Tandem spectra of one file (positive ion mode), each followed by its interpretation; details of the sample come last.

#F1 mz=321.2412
strong (>30%): 95.0487 [C6H7O+] 113.0596 [C6H9O2+]
medium (5-30%): 79.0532 [C6H7+] 81.0692 [C6H9+] 91.0538 [C7H7+] 93.0695 [C7H9+] 95.0851 [C7H11+] 107.0845 [C8H11+] 109.1008 [C8H13+] 114.0625 121.1010 [C9H13+] 131.0861 [C10H11+] 135.1167 [C10H15+] 321.2418 [C20H33O3+ (precursor)]
Tentative composition C20H33O3+. It comes off at 373 s.

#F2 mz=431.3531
strong (>30%): 151.0757 [C9H11O2+]
medium (5-30%): 152.0788 255.2118 [C19H27+] 273.2222 [C19H29O+] 429.3180
weak (<5%): 132.1010 165.0921 177.0916 191.1075 205.1228 221.1192 231.1401 415.3200 [C27H43O3+ (CH4 lost)] 431.3546 [C28H47O3+ (precursor)]
Tentative composition C28H47O3+. It comes off at 374 s.
Structure candidates for C28H46O3 [M+H]+, most likely first: Cc1c(O)cc2c(c1C)OC(C)(CCCC(C)CCCC(C)CCCC(C)C)CC2=O 8% | Cc1c(O)cc2c(c1C)OC(C)(CCCC(C)CCCC(C)CCC1OC1(C)C)CC2 (in silico) 7% | not listed 85%

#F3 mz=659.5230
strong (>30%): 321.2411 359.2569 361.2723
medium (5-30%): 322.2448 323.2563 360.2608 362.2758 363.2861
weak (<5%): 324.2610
Ranked ion formulas (unconfirmed): C36H71N2O8+ (97% of fragment height). It comes off at 378 s.

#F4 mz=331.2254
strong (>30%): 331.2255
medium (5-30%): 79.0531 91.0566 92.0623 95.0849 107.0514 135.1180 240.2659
Tentative composition C19H32NaO3+. This scan alone may not settle the call. It comes off at 383 s.

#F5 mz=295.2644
strong (>30%): 95.0490 [C6H7O+] 113.0593 [C6H9O2+] 279.2685
medium (5-30%): 83.0848 [C6H11+] 91.0553 93.0691 [C7H9+] 95.0850 [C7H11+] 97.1012 [C7H13+] 107.0851 [C8H11+] 109.1005 [C8H13+] 119.0864 [C9H11+] 121.1003 [C9H13+] 135.1162 [C10H15+] 295.2650 [C19H35O2+ (precursor)]
C19H35O2+; most likely C19H34O2 as [M+H]+. No structure assigned. It comes off at 389 s.

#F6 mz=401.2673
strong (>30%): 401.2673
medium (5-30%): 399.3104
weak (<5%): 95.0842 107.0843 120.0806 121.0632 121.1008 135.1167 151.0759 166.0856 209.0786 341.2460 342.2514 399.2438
Mass differences fit C2H4O2 to 341.2460. Low-mass fragments fit 135.1167 C10H15+, 121.1008 C9H13+. It comes off at 389 s.

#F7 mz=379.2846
strong (>30%): 95.0488 [C6H7O+] 113.0595 [C6H9O2+]
medium (5-30%): 79.0532 [C6H7+] 81.0326 [C5H5O+] 81.0689 [C6H9+] 93.0694 [C7H9+] 95.0853 [C7H11+] 109.1009 [C8H13+] 121.1017 [C9H13+] 131.0863 [C10H11+] 133.1015 [C10H13+] 135.1167 [C10H15+] 145.1029 171.1176 [C13H15+]
C23H39O4+; most likely C23H38O4 as [M+H]+. No structure assigned. It comes off at 393 s.
Structure candidates for C23H38O4 [M+H]+, most likely first: Persenone A, CCCCCC=CCC=CCCCCCC=CC(=O)CC(O)COC(C)=O 49% | not listed 51%

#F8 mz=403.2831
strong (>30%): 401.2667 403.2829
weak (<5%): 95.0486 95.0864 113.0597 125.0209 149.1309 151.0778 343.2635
C23H40NaO4+; most likely C23H40O4 as [M+Na]+. No structure assigned. It comes off at 401 s.

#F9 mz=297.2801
strong (>30%): 69.0691 [C5H9+] 81.0694 [C6H9+] 83.0849 [C6H11+] 93.0694 [C7H9+] 95.0851 [C7H11+] 97.0646 [C6H9O+] 97.1009 [C7H13+] 107.0853 [C8H11+] 109.1011 [C8H13+] 111.0805 [C7H11O+] 121.1012 [C9H13+] 135.1170 [C10H15+] 149.1331 [C11H17+] 247.2432 [C18H31+ (CH6O2 lost)]
C19H37O2+; most likely C19H36O2 as [M+H]+. No structure assigned. Class: Fatty Acyls. It comes off at 402 s.

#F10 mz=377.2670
strong (>30%): 113.0585 [C6H9O2+] 377.2671 [C21H38NaO4+ (precursor)]
medium (5-30%): 95.0490 [C6H7O+] 95.0837 125.0211 [C4H6NaO3+] 295.2653
weak (<5%): 81.0341 [C5H5O+] 81.0694 [C6H9+] 87.0447 [C4H7O2+] 97.0646 [C6H9O+] 105.0690 [C8H9+] 114.0627 135.1186 375.2496
Tentative composition C21H38NaO4+. It comes off at 406 s.
Structure candidates for C21H38O4 [M+Na]+, most likely first: CCCCCCC=CCCCCCCCC(=O)CC(O)COC(C)=O (in silico) 13% | not listed 87%

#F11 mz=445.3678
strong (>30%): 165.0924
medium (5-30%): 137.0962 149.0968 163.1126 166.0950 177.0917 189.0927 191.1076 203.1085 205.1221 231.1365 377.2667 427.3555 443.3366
The ion is C29H49O3+. This scan alone may not settle the call. It comes off at 408 s.

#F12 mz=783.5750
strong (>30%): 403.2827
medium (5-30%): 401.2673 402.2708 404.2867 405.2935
Tentative composition C46H80NaO8+. It comes off at 409 s.

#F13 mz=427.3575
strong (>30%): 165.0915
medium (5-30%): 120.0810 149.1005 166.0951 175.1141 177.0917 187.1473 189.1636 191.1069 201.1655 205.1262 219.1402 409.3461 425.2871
Ranked ion formulas (unconfirmed): C29H47O2+ (52% of fragment height). If C29H47O2+: assigned ions: 409.3461 C29H45O+, 191.1069 C12H15O2+, 189.1636 C14H21+, 187.1473 C14H19+, 177.0917 C11H13O2+, 165.0915 C10H13O2+. It comes off at 409 s.

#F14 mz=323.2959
strong (>30%): 95.0488 [C6H7O+] 113.0597 [C6H9O2+]
medium (5-30%): 81.0687 91.0539 [C7H7+] 93.0696 [C7H9+] 95.0855 [C7H11+] 107.0837 109.0998 123.1195 133.1030 135.1150 161.1340 265.1069 323.2944 [C21H39O2+ (precursor)]
C21H39O2+; most likely C21H38O2 as [M+H]+. No structure assigned. It comes off at 410 s.
Structure candidates for C21H38O2 [M+H]+, most likely first: pentadecyl (2E,4E)-hexa-2,4-dienoate, CC=CC=CC(=O)OCCCCCCCCCCCCCCC 18% | not listed 82%

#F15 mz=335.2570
strong (>30%): 335.2567 [C19H36NaO3+ (precursor)]
medium (5-30%): 95.0486 [C6H7O+] 135.1162 [C10H15+] 296.1515
weak (<5%): 91.0534 [C7H7+] 133.1044 277.2595
C19H36NaO3+; most likely C19H36O3 as [M+Na]+. No structure assigned. This ion alone may not settle the call. It comes off at 411 s.

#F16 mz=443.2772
strong (>30%): 443.2781 [C25H40NaO5+ (precursor)]
medium (5-30%): 95.0486 [C6H7O+] 95.0855 [C7H11+] 165.0921 301.2526 [C21H33O+] 377.2646 [C21H38NaO4+ (C4H2O lost)] 383.2561 [C23H36NaO3+ (C2H4O2 lost)] 384.2589 440.3101 441.3178
weak (<5%): 67.0527 109.0999 149.0954 [C10H13O+] 205.1238
C25H40NaO5+; most likely C25H40O5 as [M+Na]+. No structure assigned. It comes off at 417 s.

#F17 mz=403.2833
strong (>30%): 403.2828 [C23H40NaO4+ (precursor)]
medium (5-30%): 401.2628
weak (<5%): 81.0690 [C6H9+] 87.0442 [C4H7O2+] 95.0491 [C6H7O+] 97.1018 [C7H13+] 109.1048 113.0588 [C6H9O2+] 123.0426 125.0225 [C6H5O3+] 137.0603 [C8H9O2+] 177.0917 [C11H13O2+] 321.2777 323.2990
C23H40NaO4+; most likely C23H40O4 as [M+Na]+. No structure assigned. This scan alone may not settle the call. It comes off at 422 s.
Structure candidates for C23H40O4 [M+Na]+, most likely first: [(5E,12Z)-2-hydroxy-4-oxohenicosa-5,12-dienyl] acetate, CCCCCCCCC=CCCCCCC=CC(=O)CC(O)COC(C)=O 16% | not listed 84%

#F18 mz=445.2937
strong (>30%): 445.2945 [C25H42NaO5+ (precursor)]
medium (5-30%): 385.2718 [C23H38NaO3+ (C2H4O2 lost)] 443.2792
weak (<5%): 81.0332 [C5H5O+] 109.1021 [C8H13+] 123.0822 133.1011 [C10H13+] 135.1155 165.0919 303.2728 379.2846 [C23H39O4+ (C2H3NaO lost)] 383.2537 [C23H36NaO3+ (C2H6O2 lost)] 386.2750 443.3418
Tentative composition C25H42NaO5+. It comes off at 427 s.

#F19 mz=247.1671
strong (>30%): 124.0867 [C6H10N3+] 148.0867 [C8H10N3+ (C4H9N3 lost)]
medium (5-30%): 107.0598 [C6H7N2+] 125.0874 149.0905 165.1149
weak (<5%): 206.1422
Tentative composition C12H19N6+. It comes off at 435 s.

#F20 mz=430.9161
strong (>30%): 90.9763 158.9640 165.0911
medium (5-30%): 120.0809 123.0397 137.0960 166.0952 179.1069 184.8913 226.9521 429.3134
Reads as salt cluster ion (C6O6F9Na4+). It comes off at 439 s.

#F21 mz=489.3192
strong (>30%): 429.2974 [C25H42NaO4+ (C2H4O2 lost)] 489.3199 [C27H46NaO6+ (precursor)]
medium (5-30%): 107.0848 [C8H11+] 121.1004 [C9H13+] 123.0432 [C7H7O2+] 123.1191 165.0901 [C10H13O2+] 430.3021 487.3104 487.3673
weak (<5%): 122.1040 135.1174 [C10H15+] 163.1487 [C12H19+] 209.0750
Tentative composition C27H46NaO6+. It comes off at 442 s.

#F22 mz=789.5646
strong (>30%): 789.5646 [C48H78NaO7+ (precursor)]
weak (<5%): 357.2791 [C24H37O2+] 358.2836 359.2872 397.2737 [C26H37O3+] 415.2818 433.2959 [C26H41O5+] 787.5440
Tentative composition C48H78NaO7+. It comes off at 443 s.
Structure candidates for C48H78O7 [M+Na]+, most likely first: CC(CCC(=O)O)C1CCC2C3C(O)CC4CC(OC(=O)CCC(C)C5CCC6C7CCC8CC(O)CCC8(C)C7CC(O)C56C)CCC4(C)C3CCC12C 17% | CC(CCC(=O)OC1CCC2(C)C(C1)CC(O)C1C2CCC2(C)C(C(C)CCC(=O)O)CCC12)C1CCC2C3C(O)CC4CC(O)CCC4(C)C3CCC12C 11% | CC(CCC(=O)OC(=O)CCC(C)C1CCC2C3C(O)CC4CC(O)CCC4(C)C3CCC12C)C1CCC2C3C(O)CC4CC(O)CCC4(C)C3CCC12C 7% | not listed 65%

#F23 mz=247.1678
strong (>30%): 124.0874 [C6H10N3+]
medium (5-30%): 107.0600 [C6H7N2+] 125.0891 148.0870 [C8H10N3+ (C4H9N3 lost)] 165.1141 [C8H13N4+ (C4H6N2 lost)]
weak (<5%): 189.1138
Tentative composition C12H19N6+. It comes off at 468 s.

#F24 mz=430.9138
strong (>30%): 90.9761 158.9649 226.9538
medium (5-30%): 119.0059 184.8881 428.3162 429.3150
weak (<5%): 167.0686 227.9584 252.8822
Reads as salt cluster ion (C6H6O12Na7+). It comes off at 470 s.

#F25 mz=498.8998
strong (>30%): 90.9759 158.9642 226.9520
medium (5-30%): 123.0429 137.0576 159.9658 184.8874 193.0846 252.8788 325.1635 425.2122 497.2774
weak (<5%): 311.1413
Reads as salt cluster ion (C7H3O10F6Na6+). It comes off at 479 s.

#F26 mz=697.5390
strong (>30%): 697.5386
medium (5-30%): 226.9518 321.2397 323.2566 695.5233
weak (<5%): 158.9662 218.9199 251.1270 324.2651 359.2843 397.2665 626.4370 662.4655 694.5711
Tentative composition C42H74NaO6+. It comes off at 483 s.

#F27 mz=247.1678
strong (>30%): 124.0865 [C6H10N3+]
medium (5-30%): 107.0583 148.0873 [C8H10N3+ (C4H9N3 lost)] 165.1142 [C8H13N4+ (C4H6N2 lost)]
weak (<5%): 83.0599 125.0878 149.0916
Tentative composition C12H19N6+. It comes off at 497 s.

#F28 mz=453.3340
strong (>30%): 187.0370 [C9H8NaO3+]
medium (5-30%): 179.0671 [C8H12NaO3+] 188.0396 205.0486 237.1102 315.1850 451.2218 453.3340 [C28H46NaO3+ (precursor)]
Tentative composition C28H46NaO3+. It comes off at 499 s.
Structure candidates for C28H46O3 [M+Na]+, most likely first: Cc1c(O)cc2c(c1C=O)OC(C)(CCCC(C)CCCC(C)CCCC(C)C)CC2 11% | Cc1cc(O)c(C=O)c2c1OC(C)(CCCC(C)CCCC(C)CCCC(C)C)CC2 10% | CC(=O)c1c(O)ccc2c1OC(C)(CCCC(C)CCCC(C)CCCC(C)C)CC2 6% | CC(=O)c1cc2c(cc1O)OC(C)(CCCC(C)CCCC(C)CCCC(C)C)CC2 4% | not listed 69%

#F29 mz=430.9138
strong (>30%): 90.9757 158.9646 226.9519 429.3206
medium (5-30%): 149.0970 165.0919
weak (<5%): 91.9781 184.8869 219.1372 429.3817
Reads as salt cluster ion (C6H6O12Na7+). It comes off at 502 s.

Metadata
Organism or sample type: Homo sapiens
Instrument: maXis
Material: homogenized human fecal material
Method: positive polarity, maXis Q-TOF
Data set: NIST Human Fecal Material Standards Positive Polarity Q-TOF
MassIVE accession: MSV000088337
